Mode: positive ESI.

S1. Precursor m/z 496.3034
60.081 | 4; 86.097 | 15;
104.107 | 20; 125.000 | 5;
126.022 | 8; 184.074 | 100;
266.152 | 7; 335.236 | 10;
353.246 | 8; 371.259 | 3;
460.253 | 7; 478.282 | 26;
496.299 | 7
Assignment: Likely the lipid PC 15:0 (C23H46NO8P, [M+H]+). (p = 0.75). Elutes at 12.1 min. Energy setting: 30.
Peak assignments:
  60.081 C3H10N+
  86.097 C5H12N+
  104.107 C5H14NO+
  125.000 C2H6O4P+
  184.074 C5H15NO4P+
  266.152 C11H25NO4P+
  353.246 C17H38O5P+
  496.299 C23H47NO8P+ (precursor)

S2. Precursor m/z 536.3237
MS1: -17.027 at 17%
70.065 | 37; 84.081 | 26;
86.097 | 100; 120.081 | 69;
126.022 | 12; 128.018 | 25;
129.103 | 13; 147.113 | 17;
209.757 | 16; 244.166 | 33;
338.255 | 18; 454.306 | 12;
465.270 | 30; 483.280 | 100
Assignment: Fragments with one fitting formula: 147.113 C6H15N2O2+, 129.103 C6H13N2O+, 120.081 C8H10N+, 86.097 C5H12N+, 84.081 C5H10N+, 70.065 C4H8N+. Elutes at 12.1 min. Energy setting: 30.

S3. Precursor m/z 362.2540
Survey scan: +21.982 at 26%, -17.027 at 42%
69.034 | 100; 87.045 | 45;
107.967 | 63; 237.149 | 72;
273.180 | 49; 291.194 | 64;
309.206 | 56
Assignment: Ion formula probably C18H36NO6+. Elutes at 12.1 min. Energy setting: 30.

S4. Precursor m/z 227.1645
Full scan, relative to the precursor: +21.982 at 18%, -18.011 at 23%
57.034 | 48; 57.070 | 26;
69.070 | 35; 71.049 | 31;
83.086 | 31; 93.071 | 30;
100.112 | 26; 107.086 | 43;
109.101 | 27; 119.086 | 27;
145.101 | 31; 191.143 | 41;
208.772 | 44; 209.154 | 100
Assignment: Likely formula C13H22O3 ([M+H]+, ion C13H23O3+). (p = 0.79). Elutes at 12.1 min. Energy setting: 30.
Peak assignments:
  57.034 C3H5O+
  57.070 C4H9+
  69.070 C5H9+
  71.049 C4H7O+
  83.086 C6H11+
  93.071 C7H9+
  107.086 C8H11+
  109.101 C8H13+
  119.086 C9H11+
  145.101 C11H13+
  191.143 C13H19O+
  209.154 C13H21O2+

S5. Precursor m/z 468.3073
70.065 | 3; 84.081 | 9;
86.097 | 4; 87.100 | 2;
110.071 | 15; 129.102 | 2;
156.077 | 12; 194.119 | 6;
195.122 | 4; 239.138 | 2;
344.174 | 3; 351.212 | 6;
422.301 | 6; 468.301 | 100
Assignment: Mass differences fit CH2O2 to 422.301. Ranked ion formulas (unconfirmed): C24H42N3O6+ (score 0.82, explains 55%). If right, neutral C24H41N3O6, [M+H]+. Assuming C24H42N3O6+: main product ions: 422.301 C23H40N3O4+, 239.138 C12H19N2O3+, 194.119 C11H16NO2+, 156.077 C6H10N3O2+, 129.102 C6H13N2O+, 110.071 C5H8N3+, 86.097 C5H12N+, 84.081 C5H10N+, 70.065 C4H8N+. The spectrum may be mixed. Elutes at 12.1 min. Energy setting: 30.

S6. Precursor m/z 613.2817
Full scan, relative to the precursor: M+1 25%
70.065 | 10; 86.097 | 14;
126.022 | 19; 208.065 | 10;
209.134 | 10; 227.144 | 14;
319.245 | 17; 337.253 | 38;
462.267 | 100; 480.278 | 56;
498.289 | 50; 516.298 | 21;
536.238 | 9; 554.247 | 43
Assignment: Ion formula C26H49N2O10S2+; adduct and structure open. Elutes at 12.1 min. Energy setting: 30.

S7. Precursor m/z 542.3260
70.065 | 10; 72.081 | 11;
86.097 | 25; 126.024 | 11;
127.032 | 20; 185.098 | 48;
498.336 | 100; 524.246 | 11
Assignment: Mass differences fit CO2 to 498.336. Fragments with one fitting formula: 86.097 C5H12N+, 72.081 C4H10N+. Elutes at 12.1 min. Energy setting: 30.

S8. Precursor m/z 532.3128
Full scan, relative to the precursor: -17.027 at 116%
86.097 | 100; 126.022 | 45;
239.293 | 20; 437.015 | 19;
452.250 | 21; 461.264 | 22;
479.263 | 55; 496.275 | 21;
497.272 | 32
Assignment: Ion formula C26H47N2O7S+; adduct and structure open. The selected precursor is its M+1 isotope peak. Elutes at 12.1 min. Energy setting: 30.

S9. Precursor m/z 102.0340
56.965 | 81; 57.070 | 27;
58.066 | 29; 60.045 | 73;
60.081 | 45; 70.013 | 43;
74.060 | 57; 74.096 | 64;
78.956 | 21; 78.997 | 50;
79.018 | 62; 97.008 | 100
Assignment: Unassigned. The spectrum may be mixed. Elutes at 12.2 min. Energy setting: 30.

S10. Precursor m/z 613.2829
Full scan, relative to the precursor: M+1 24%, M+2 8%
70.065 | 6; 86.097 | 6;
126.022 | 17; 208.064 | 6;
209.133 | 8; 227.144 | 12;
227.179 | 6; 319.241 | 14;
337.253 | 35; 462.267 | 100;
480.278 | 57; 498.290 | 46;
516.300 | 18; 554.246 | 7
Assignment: Ion formula C26H49N2O10S2+; adduct and structure open. Elutes at 12.2 min. Energy setting: 30.

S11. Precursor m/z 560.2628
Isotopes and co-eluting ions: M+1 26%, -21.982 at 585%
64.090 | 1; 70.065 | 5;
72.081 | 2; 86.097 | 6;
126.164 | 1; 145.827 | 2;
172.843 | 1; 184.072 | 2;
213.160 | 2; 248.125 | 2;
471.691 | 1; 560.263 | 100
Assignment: Fragments with one fitting formula: 86.097 C5H12N+, 72.081 C4H10N+, 70.065 C4H8N+. Elutes at 12.2 min. Energy setting: 30.

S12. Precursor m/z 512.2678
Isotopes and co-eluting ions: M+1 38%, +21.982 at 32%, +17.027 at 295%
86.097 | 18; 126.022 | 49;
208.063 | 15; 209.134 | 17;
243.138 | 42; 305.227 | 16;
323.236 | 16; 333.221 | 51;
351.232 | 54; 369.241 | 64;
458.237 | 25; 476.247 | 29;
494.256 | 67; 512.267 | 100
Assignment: Likely formula C26H41NO7S ([M+H]+, ion C26H42NO7S+). (p = 0.79). Elutes at 12.2 min. Energy setting: 30.
Peak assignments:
  86.097 C5H12N+
  126.022 C2H8NO3S+
  209.134 C16H17+
  243.138 C16H19O2+
  305.227 C23H29+
  323.236 C23H31O+
  333.221 C24H29O+
  351.232 C24H31O2+
  458.237 C26H36NO4S+
  476.247 C26H38NO5S+
  494.256 C26H40NO6S+
  512.267 C26H42NO7S+ (precursor)

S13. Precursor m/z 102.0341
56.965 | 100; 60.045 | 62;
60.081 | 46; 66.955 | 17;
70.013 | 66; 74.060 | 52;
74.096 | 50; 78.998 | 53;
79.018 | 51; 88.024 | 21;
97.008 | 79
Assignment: Unassigned. The spectrum may be mixed. Elutes at 12.3 min. Energy setting: 30.

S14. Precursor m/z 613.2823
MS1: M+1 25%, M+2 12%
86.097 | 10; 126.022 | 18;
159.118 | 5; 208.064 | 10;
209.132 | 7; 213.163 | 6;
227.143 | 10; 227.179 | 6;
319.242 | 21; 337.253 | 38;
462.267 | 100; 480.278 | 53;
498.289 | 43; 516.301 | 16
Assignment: Ion formula C26H49N2O10S2+; adduct and structure open. Elutes at 12.3 min. Energy setting: 30.

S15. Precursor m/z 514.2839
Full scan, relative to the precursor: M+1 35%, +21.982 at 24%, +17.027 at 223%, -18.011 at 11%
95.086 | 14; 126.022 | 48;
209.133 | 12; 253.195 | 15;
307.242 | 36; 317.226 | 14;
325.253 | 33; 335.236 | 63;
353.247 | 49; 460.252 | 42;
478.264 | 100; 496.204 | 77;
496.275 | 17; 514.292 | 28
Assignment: Tentatively CC(C=CC(=O)NCCS(=O)(=O)O)C1CCC2C3C(O)C(O)C4CC(O)CCC4(C)C3CCC12C or a related isomer (C26H43NO7S, [M+H]+). (p = 0.50). Elutes at 12.3 min. Energy setting: 30.
Peak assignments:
  95.086 C7H11+
  126.022 C2H8NO3S+
  209.133 C16H17+
  253.195 C19H25+
  307.242 C23H31+
  317.226 C24H29+
  325.253 C23H33O+
  335.236 C24H31O+
  353.247 C24H33O2+
  460.252 C26H38NO4S+
  478.264 C26H40NO5S+

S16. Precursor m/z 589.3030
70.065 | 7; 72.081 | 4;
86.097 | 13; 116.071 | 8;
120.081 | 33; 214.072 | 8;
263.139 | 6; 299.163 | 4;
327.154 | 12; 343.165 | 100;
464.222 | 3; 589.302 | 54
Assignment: [M+H]+ of C33H40N4O6; best candidate, uncertain: C=CC1=C(C)C(CC2=NC(=Cc3[nH]c(CC4NC(=O)C(C)=C4CC)c(C)c3CCC(=O)O)C(CCC(=O)O)=C2C)NC1=O. This scan alone may not settle the call. (p = 0.57). Elutes at 12.3 min. Energy setting: 30.
Ranked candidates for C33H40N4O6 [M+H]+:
  C=CC1=C(C)C(CC2=NC(=Cc3[nH]c(CC4NC(=O)C(C)=C4CC)c(C)c3CCC(=O)O)C(CCC(=O)O)=C2C)NC1=O 0.57
  not listed 0.43
Peak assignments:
  70.065 C4H8N+
  86.097 C5H12N+
  116.071 C5H10NO2+
  120.081 C8H10N+
  214.072 C9H12NO5+
  263.139 C14H19N2O3+
  343.165 C19H23N2O4+
  589.302 C33H41N4O6+ (precursor)

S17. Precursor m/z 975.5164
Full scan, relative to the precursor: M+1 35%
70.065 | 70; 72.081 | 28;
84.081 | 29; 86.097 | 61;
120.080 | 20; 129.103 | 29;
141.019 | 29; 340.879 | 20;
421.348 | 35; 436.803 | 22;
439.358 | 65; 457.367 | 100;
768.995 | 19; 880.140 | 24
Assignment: Fragments with one fitting formula: 141.019 C6H5O4+, 129.103 C6H13N2O+, 86.097 C5H12N+, 72.081 C4H10N+, 70.065 C4H8N+. Elutes at 12.3 min. Energy setting: 30.

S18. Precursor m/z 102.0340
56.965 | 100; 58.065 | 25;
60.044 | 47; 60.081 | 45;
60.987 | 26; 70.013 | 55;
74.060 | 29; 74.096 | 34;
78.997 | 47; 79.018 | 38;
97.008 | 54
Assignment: Unknown. The spectrum may be mixed. Elutes at 12.3 min. Energy setting: 30.

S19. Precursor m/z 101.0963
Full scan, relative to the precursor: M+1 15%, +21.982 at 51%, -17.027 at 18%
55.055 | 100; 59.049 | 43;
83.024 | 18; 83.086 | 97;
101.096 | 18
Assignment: Likely formula C6H12O ([M+H]+, ion C6H13O+). (p = 0.73). Elutes at 12.3 min. Energy setting: 30.
Peak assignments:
  55.055 C4H7+
  59.049 C3H7O+
  83.086 C6H11+
  101.096 C6H13O+ (precursor)

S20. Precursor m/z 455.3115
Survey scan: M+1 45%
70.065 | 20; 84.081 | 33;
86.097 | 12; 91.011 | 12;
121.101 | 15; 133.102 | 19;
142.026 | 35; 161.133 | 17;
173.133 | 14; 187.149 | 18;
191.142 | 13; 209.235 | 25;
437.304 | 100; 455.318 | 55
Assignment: Fragments with one fitting formula: 86.097 C5H12N+, 84.081 C5H10N+, 70.065 C4H8N+. Elutes at 12.3 min. Energy setting: 30.

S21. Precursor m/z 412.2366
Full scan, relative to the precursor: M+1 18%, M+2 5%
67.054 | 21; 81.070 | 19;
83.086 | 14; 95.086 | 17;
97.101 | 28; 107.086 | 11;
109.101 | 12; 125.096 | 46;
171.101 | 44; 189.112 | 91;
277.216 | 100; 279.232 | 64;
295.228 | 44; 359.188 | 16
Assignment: Ion formula probably C18H38NO7S+. (p = 0.72). Elutes at 12.3 min. Energy setting: 30.
Peak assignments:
  67.054 C5H7+
  81.070 C6H9+
  83.086 C6H11+
  95.086 C7H11+
  97.101 C7H13+
  107.086 C8H11+
  109.101 C8H13+
  125.096 C8H13O+
  171.101 C9H15O3+
  189.112 C9H17O4+

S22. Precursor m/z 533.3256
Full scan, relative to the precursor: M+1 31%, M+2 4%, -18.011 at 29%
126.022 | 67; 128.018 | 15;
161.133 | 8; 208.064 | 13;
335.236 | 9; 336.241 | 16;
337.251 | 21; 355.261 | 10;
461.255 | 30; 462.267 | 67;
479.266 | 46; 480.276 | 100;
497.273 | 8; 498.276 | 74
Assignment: Ion formula C26H49N2O7S+; adduct and structure open. Elutes at 12.4 min. Energy setting: 30.

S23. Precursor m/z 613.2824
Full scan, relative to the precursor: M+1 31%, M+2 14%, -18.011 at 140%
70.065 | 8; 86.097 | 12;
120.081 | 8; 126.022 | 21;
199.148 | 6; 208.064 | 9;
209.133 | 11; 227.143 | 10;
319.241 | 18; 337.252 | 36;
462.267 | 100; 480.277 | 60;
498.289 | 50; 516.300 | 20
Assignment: Ion formula C26H49N2O10S2+; adduct and structure open. Elutes at 12.4 min. Energy setting: 30.

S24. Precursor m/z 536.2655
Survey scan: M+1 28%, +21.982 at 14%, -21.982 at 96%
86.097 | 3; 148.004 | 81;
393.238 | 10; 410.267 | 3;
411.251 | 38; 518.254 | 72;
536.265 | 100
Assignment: Tentatively CC(CCC(=O)NCCS(=O)(=O)O)C1CCC2C3C(O)CC4CC(O)CCC4(C)C3CC(=O)C12C or a related isomer (C26H43NO7S, [M+Na]+). (p = 0.63). Elutes at 12.4 min. Energy setting: 30.
Peak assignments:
  410.267 C24H37NNaO3+
  411.251 C24H36NaO4+
  518.254 C26H41NNaO6S+
  536.265 C26H43NNaO7S+ (precursor)

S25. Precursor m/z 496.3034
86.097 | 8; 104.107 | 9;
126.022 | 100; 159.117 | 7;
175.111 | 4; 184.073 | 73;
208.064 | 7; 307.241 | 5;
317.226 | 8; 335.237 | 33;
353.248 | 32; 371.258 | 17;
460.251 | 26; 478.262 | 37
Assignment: Likely formula C23H46NO8P ([M+H]+, ion C23H47NO8P+). The spectrum may be mixed. Elutes at 12.4 min. Energy setting: 30.

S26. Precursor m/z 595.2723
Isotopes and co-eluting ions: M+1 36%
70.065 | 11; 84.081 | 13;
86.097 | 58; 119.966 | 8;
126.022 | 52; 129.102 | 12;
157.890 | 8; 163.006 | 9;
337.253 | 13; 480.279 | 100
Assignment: Fragments with one fitting formula: 129.102 C6H13N2O+, 86.097 C5H12N+, 70.065 C4H8N+. Elutes at 12.4 min. Energy setting: 30.

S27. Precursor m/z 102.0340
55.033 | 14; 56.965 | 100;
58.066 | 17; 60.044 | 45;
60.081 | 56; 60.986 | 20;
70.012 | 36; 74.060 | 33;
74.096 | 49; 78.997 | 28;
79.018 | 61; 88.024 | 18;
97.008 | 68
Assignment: No annotation. The spectrum may be mixed. Elutes at 12.4 min. Energy setting: 30.

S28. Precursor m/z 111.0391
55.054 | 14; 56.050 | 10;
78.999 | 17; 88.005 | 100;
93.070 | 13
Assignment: Unassigned. The spectrum may be mixed. Elutes at 12.4 min. Energy setting: 30.

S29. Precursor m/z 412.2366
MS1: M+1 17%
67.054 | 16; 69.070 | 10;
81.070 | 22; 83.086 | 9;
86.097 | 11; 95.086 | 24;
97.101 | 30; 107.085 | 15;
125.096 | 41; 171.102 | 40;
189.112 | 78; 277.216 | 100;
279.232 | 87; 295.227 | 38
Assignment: Ion formula probably C18H38NO7S+. (p = 0.72). Elutes at 12.5 min. Energy setting: 30.
Peak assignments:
  67.054 C5H7+
  69.070 C5H9+
  81.070 C6H9+
  83.086 C6H11+
  95.086 C7H11+
  97.101 C7H13+
  107.085 C8H11+
  125.096 C8H13O+
  171.102 C9H15O3+
  189.112 C9H17O4+

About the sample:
Mass spectrometer: Thermo Q Exactive Orbitrap
Run type: pooled QC
This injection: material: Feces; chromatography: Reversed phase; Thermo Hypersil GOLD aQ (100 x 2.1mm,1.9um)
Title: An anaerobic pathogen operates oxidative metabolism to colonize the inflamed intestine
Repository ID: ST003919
